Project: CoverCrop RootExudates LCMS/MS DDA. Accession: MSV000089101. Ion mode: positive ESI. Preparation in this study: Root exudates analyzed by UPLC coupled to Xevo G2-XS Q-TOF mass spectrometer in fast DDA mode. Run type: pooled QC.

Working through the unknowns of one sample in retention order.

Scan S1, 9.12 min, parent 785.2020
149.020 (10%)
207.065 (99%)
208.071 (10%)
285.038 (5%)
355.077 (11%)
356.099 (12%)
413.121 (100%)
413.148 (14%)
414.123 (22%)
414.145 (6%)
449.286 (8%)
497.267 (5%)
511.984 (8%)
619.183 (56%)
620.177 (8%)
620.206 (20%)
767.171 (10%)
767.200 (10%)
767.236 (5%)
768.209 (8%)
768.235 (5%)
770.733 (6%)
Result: Tentative composition C41H37O16+. Another ion of the same compound would help confirm this. (p = 0.54)

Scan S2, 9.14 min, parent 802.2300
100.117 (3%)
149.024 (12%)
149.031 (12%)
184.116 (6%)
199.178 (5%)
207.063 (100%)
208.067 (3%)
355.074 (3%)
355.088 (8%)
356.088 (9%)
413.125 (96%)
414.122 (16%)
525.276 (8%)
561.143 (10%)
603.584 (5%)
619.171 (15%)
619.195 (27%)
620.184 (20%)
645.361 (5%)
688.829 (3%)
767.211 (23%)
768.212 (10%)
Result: Fragment formulas: 619.195 C37H31O9+, 207.063 C11H11O4+. Tentative composition C41H40NO16+. (p = 0.74)

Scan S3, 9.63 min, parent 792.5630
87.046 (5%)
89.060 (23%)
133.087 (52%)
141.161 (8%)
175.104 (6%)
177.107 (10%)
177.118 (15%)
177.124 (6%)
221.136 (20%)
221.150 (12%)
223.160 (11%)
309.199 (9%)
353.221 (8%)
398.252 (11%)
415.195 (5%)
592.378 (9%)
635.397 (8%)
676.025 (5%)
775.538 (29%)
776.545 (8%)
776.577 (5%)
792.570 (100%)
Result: Precursor loses NH3 to 775.538. Tentative composition C38H82NO15+. This scan alone may not settle the call. (p = 0.81)

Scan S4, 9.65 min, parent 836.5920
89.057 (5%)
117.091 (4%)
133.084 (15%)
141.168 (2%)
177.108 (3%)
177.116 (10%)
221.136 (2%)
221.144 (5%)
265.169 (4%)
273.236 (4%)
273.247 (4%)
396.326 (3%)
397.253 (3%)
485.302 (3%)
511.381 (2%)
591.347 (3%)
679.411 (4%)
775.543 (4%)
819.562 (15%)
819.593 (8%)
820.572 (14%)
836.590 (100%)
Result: Precursor loses NH3 to 819.562. Ion formula C40H86NO16+; adduct and structure open. Class: Organooxygen compounds. This scan alone may not settle the call. (p = 0.91)

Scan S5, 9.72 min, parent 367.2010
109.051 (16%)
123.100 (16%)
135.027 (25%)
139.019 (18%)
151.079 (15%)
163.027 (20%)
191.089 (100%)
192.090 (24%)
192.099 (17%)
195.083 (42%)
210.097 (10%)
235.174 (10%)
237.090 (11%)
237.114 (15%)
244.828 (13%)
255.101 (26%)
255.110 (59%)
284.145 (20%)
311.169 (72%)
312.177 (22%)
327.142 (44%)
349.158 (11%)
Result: Fragments: 255.110 C15H15N2O2+, 255.101 C16H15O3+. Tentative composition C22H27N2O3+. Some main peaks are unassigned, so the spectrum may be mixed.

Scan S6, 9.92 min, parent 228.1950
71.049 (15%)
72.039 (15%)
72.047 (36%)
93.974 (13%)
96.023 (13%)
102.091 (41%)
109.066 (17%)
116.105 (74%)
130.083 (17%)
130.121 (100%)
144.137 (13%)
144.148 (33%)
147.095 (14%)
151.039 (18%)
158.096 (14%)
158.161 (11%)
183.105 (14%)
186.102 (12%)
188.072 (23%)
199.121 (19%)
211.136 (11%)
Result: Tentative composition C13H26NO2+. This scan alone may not settle the call.

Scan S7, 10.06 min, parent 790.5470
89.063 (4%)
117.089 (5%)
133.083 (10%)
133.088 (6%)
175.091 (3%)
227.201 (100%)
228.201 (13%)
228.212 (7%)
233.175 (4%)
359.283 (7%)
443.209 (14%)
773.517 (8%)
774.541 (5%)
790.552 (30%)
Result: Likely CCCCCCCCCCCC(=O)OCCOCCOCCOCCOCCOCCOCCOCCOCCOCCOCCOCCOCCO or a close isomer (C38H76O15, [M+NH4]+). (p = 0.70).
Ranked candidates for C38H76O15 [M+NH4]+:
- CCCCCCCCCCCC(=O)OCCOCCOCCOCCOCCOCCOCCOCCOCCOCCOCCOCCOCCO: 70%
- something else: 30%

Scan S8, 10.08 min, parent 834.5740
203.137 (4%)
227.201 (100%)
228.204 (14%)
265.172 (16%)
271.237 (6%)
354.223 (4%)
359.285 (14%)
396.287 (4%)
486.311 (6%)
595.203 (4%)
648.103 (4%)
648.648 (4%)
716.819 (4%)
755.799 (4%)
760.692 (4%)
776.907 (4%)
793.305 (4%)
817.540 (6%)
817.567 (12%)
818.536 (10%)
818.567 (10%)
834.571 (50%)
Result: Likely CCCCCCCCCCCC(=O)OCCOCCOCCOCCOCCOCCOCCOCCOCCOCCOCCOCCOCCOCCO or a close isomer (C40H80O16, [M+NH4]+). This scan alone may not settle the call. (p = 0.70).
Ranked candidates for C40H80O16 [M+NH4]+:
- CCCCCCCCCCCC(=O)OCCOCCOCCOCCOCCOCCOCCOCCOCCOCCOCCOCCOCCOCCO: 70%
- something else: 30%

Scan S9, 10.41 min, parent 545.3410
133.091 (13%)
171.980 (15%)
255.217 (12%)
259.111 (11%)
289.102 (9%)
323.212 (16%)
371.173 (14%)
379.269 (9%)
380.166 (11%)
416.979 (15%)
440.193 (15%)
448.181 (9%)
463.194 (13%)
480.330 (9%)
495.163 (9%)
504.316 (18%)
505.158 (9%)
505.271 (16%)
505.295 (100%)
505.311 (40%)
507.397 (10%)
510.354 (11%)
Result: Tentative composition C30H50NaO7+. The call may need more than this one scan.

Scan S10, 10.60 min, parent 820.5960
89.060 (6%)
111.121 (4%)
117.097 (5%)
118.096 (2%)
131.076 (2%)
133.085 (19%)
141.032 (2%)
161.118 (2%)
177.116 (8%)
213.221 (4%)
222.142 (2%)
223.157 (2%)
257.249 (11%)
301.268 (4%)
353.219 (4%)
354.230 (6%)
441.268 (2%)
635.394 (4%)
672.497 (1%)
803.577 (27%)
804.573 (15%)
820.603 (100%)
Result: Main product ions: 804.573 C39H82NO15+, 803.577 C40H83O15+, 257.249 C16H33O2+, 133.085 C6H13O3+. Tentative composition C40H86NO15+. (p = 0.58)

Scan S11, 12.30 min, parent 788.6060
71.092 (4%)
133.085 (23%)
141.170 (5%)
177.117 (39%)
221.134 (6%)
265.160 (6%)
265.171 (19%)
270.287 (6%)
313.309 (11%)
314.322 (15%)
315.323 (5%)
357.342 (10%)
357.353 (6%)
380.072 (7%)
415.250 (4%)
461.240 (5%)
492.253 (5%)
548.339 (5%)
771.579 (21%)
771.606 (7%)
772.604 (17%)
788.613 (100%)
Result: Precursor loses NH3 to 771.579. Assigned ions: 771.579 C40H83O13+, 357.353 C26H45+, 313.309 C20H41O2+, 265.160 C19H21O+, 221.134 C17H17+, 133.085 C6H13O3+. Tentative composition C40H86NO13+.

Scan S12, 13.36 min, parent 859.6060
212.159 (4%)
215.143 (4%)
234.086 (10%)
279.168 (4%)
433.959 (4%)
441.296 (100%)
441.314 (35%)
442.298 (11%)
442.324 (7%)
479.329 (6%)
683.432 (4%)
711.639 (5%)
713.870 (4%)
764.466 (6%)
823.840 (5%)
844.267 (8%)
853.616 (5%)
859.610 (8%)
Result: Ion formula C52H84NaO8+; adduct and structure open. This scan alone may not settle the call. (p = 0.95)

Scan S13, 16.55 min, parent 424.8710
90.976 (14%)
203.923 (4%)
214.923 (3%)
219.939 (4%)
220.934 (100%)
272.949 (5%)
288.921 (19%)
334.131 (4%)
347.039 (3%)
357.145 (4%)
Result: Reads as inorganic or metal-containing ion. (p = 0.80)
